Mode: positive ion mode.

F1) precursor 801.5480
203.134 | 8; 219.136 | 100 "C14H19O2+"; 219.757 | 4; 560.367 | 3; 616.476 | 2; 727.751 | 2; 728.596 | 8; 783.088 | 3; 783.931 | 12; 784.586 | 31
Call: Likely formula C48H69N3O6 ([M+NH4]+, ion C48H73N4O6+). Another ion of the same compound would help confirm this. Elutes at 36.7 min.

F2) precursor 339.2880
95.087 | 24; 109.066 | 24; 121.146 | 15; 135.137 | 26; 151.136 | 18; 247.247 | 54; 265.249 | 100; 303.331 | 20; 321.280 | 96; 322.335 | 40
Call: Ion formula probably C21H39O3+. Some main peaks are unassigned, so the spectrum may be mixed. Elutes at 34.3 min.

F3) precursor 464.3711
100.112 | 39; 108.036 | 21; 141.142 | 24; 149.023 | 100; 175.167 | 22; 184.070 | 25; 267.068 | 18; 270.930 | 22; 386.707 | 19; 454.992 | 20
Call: The ion is C28H50NO4+. Elutes at 33.3 min.

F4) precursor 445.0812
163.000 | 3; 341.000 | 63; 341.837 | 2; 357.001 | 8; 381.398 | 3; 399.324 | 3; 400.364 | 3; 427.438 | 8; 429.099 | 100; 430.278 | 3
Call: Likely siloxane background ion. This scan alone may not settle the call. Elutes at 33.4 min.

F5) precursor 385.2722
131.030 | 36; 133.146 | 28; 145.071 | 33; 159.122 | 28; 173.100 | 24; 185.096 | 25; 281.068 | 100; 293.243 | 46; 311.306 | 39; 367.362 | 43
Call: Fragments with one fitting formula: 159.122 C6H15N4O+. No formula scored well. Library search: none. Elutes at 34.2 min.

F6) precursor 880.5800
95.085 | 16 "C7H11+"; 109.100 | 7 "C8H13+"; 123.116 | 5 "C9H15+"; 184.072 | 21 "C5H15NO4P+"; 286.989 | 100; 287.993 | 16; 304.999 | 7; 509.203 | 7; 575.501 | 28 "C37H67O4+"; 793.461 | 9
Call: Tentatively the lipid PC 44:10;O (C52H84NO9P, [M+H-H2O]+). Elutes at 37.5 min.

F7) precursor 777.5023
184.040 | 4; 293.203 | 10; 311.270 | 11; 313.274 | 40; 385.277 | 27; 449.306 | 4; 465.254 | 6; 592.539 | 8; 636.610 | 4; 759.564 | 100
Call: Ion formula probably C44H74O9P+. This scan alone may not settle the call. Some main peaks are unassigned, so the spectrum may be mixed. Elutes at 33.7 min.

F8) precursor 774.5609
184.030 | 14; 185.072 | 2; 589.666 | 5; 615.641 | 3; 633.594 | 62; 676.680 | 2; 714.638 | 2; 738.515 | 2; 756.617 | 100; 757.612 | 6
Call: Ion formula probably C42H81NO9P+. Some main peaks are unassigned, so the spectrum may be mixed. Elutes at 32.6 min.

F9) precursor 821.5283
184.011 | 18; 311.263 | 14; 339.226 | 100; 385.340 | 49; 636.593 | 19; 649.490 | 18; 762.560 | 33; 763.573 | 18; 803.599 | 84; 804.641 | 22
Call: Ion formula probably C46H78O10P+. This scan alone may not settle the call. Some main peaks are unassigned, so the spectrum may be mixed. Elutes at 33.3 min.

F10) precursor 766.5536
95.085 | 4 "C7H11+"; 109.101 | 4; 135.116 | 3; 184.072 | 13 "C5H15NO4P+"; 198.973 | 12; 237.220 | 6 "C16H29O+"; 239.236 | 4; 311.257 | 8 "C19H35O3+"; 313.272 | 9 "C19H37O3+"; 549.485 | 100 "C35H65O4+"
Call: Ion formula probably C40H81NO10P+. Elutes at 37.9 min.

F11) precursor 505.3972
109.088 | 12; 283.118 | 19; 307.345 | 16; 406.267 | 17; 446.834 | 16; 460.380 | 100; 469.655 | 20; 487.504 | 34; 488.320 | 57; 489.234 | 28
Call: Ion formula probably C30H53N2O4+. This scan alone may not settle the call. Some main peaks are unassigned, so the spectrum may be mixed. Elutes at 39.1 min.

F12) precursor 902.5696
286.994 | 100 "C10H8O8P+"; 455.336 | 73 "C26H47O6+"; 456.445 | 43; 469.414 | 81; 470.467 | 25; 599.616 | 19; 601.765 | 17; 717.604 | 19; 817.668 | 17; 884.649 | 27
Call: Ion formula probably C47H85NO13P+. Elutes at 37.9 min.

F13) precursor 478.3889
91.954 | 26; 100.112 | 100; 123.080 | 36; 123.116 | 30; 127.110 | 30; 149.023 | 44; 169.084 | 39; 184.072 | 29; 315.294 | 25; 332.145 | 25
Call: Fragments with one fitting formula: 123.116 C9H15+, 123.080 C8H11O+, 100.112 C6H14N+. Formula candidates: C26H56NO4S+ (69% of fragment height). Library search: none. Elutes at 33.8 min.

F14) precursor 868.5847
339.286 | 7 "C21H39O3+"; 575.517 | 100 "C41H67O+"; 623.685 | 20; 624.562 | 97; 683.697 | 36; 787.714 | 4; 808.518 | 14; 823.635 | 5; 832.564 | 7 "C44H83NO11P+ loss of 2 H2O"; 850.555 | 19 "C44H83O13P+•"
Call: Ion formula probably C44H87NO13P+. Elutes at 38.6 min.

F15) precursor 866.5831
339.251 | 100 "C20H35O4+"; 385.279 | 99; 463.231 | 36; 464.302 | 29 "C27H45O4P+•"; 509.188 | 39; 510.243 | 39 "C22H41NO10P+"; 580.451 | 14; 681.586 | 57; 803.608 | 16; 848.647 | 25
Call: Tentatively the lipid PS 42:5 (C48H84NO10P, [M+H]+). Elutes at 34.4 min.

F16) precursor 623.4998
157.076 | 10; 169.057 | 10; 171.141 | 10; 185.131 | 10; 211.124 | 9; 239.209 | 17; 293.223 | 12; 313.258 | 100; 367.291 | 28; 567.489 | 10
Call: The ion is C41H67O4+. This scan alone may not settle the call. Some main peaks are unassigned, so the spectrum may be mixed. Elutes at 36.7 min.

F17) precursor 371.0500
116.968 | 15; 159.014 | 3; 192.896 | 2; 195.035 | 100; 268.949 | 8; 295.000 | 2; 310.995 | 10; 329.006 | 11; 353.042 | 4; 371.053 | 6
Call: Formula candidates: C15H16FN2O4S2+ (96% of fragment height). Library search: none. Elutes at 39.5 min.

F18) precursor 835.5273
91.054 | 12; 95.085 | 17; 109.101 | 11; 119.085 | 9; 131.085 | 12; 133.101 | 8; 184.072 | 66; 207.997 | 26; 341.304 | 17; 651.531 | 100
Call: Fragments with one fitting formula: 133.101 C10H13+, 131.085 C10H11+, 119.085 C9H11+, 109.101 C8H13+, 95.085 C7H11+, 91.054 C7H7+. No formula scored well. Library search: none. Elutes at 37.7 min.

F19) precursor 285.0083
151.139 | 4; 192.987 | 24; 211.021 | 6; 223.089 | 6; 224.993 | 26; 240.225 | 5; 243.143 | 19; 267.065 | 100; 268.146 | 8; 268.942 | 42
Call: Likely inorganic or metal-containing ion. This scan alone may not settle the call. Elutes at 36.2 min.

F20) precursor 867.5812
91.054 | 31 "C7H7+"; 93.070 | 22 "C7H9+"; 95.085 | 35 "C7H11+"; 102.055 | 100 "C4H8NO2+"; 105.069 | 21 "C8H9+"; 109.101 | 24 "C8H13+"; 117.069 | 22 "C9H9+"; 119.085 | 21 "C9H11+"; 131.085 | 24 "C10H11+"; 623.500 | 39
Call: Probably PS 41:6, C47H80NO10P, as [M+NH4]+. Elutes at 37.7 min.

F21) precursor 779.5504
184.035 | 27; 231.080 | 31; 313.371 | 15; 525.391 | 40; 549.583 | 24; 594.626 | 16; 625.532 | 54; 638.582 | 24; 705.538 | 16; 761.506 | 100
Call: Ion formula probably C40H80N2O10P+. This scan alone may not settle the call. Elutes at 37.4 min.

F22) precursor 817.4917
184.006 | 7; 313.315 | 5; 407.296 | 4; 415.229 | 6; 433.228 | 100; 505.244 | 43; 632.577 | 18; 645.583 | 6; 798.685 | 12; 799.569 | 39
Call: Ion formula probably C44H75NaO10P+. This scan alone may not settle the call. Elutes at 33.3 min.

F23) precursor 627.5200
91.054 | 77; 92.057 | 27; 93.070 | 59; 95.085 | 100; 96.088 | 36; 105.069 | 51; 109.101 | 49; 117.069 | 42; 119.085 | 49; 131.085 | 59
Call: Fragments with one fitting formula: 131.085 C10H11+, 119.085 C9H11+, 117.069 C9H9+, 109.101 C8H13+, 105.069 C8H9+, 95.085 C7H11+, 93.070 C7H9+, 91.054 C7H7+. Commonly read as 91.054 (benzyl or tropylium), though other structures fit. No formula scored well. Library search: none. Elutes at 39.0 min.

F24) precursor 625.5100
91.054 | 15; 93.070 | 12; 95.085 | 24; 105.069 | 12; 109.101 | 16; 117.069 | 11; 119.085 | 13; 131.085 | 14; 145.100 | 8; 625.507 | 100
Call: Fragments with one fitting formula: 145.100 C11H13+, 131.085 C10H11+, 119.085 C9H11+, 117.069 C9H9+, 109.101 C8H13+, 105.069 C8H9+, 95.085 C7H11+, 93.070 C7H9+, 91.054 C7H7+. Commonly read as 91.054 (benzyl or tropylium), though other structures fit. Formula candidates: C36H69N2O6+ (88% of fragment height). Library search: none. Elutes at 35.6 min.

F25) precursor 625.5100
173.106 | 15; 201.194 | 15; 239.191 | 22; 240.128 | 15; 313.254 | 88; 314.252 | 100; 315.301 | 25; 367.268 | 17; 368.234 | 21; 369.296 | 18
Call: No formula scored well. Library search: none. Elutes at 36.6 min.

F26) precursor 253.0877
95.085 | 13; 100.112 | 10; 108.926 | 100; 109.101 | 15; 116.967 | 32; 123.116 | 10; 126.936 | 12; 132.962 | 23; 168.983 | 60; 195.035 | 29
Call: Fragments with one fitting formula: 123.116 C9H15+, 109.101 C8H13+, 95.085 C7H11+. No formula scored well. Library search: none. Elutes at 35.5 min.

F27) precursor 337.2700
95.085 | 24 "C7H11+"; 97.101 | 9 "C7H13+"; 107.085 | 6 "C8H11+"; 109.101 | 17 "C8H13+"; 121.101 | 8 "C9H13+"; 123.116 | 11 "C9H15+"; 133.101 | 8 "C10H13+"; 147.116 | 6 "C11H15+"; 263.236 | 8 "C18H31O+ loss of C3H6O2"; 337.272 | 100 "precursor"
Call: Probably MG 18:2, C21H38O4, as [M+H-H2O]+. Elutes at 31.9 min.

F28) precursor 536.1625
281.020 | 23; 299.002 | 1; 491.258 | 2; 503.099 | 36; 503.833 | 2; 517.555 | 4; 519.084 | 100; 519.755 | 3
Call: Likely siloxane background ion. This scan alone may not settle the call. Elutes at 33.4 min.

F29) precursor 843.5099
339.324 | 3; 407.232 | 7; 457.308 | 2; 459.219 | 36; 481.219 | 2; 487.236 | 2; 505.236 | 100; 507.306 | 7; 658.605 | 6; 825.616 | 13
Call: Ion formula probably C46H77NaO10P+. This scan alone may not settle the call. Elutes at 33.4 min.

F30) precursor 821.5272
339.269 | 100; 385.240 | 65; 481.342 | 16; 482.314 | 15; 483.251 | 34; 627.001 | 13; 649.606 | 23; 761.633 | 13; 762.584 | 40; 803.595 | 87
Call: Ion formula probably C46H78O10P+. This scan alone may not settle the call. Elutes at 34.4 min.

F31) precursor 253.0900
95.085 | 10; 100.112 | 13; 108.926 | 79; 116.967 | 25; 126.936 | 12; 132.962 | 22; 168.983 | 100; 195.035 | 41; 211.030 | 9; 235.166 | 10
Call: Fragments with one fitting formula: 95.085 C7H11+. No formula scored well. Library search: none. Elutes at 39.7 min.

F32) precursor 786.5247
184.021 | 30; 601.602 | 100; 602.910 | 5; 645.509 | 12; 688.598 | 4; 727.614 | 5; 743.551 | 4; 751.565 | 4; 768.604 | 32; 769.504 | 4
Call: Ion formula probably C42H77NO10P+. This scan alone may not settle the call. Some main peaks are unassigned, so the spectrum may be mixed. Elutes at 33.7 min.

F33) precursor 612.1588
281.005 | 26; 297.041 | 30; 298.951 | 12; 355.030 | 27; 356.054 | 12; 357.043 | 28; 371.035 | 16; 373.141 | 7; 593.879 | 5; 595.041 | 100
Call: Likely siloxane background ion. This scan alone may not settle the call. Elutes at 39.0 min.

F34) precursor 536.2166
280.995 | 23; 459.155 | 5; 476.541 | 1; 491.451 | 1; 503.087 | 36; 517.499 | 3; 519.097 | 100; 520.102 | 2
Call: Likely siloxane background ion. This scan alone may not settle the call. Elutes at 32.2 min.

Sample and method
Sample origin: Mus musculus
Instrument: LTQ Orbitrap Velos
Preparation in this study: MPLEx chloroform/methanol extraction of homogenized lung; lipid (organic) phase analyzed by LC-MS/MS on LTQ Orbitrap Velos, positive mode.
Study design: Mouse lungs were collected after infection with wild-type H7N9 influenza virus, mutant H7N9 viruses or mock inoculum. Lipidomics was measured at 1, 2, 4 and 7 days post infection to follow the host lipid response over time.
Time: 7 days
Material: lung
Method: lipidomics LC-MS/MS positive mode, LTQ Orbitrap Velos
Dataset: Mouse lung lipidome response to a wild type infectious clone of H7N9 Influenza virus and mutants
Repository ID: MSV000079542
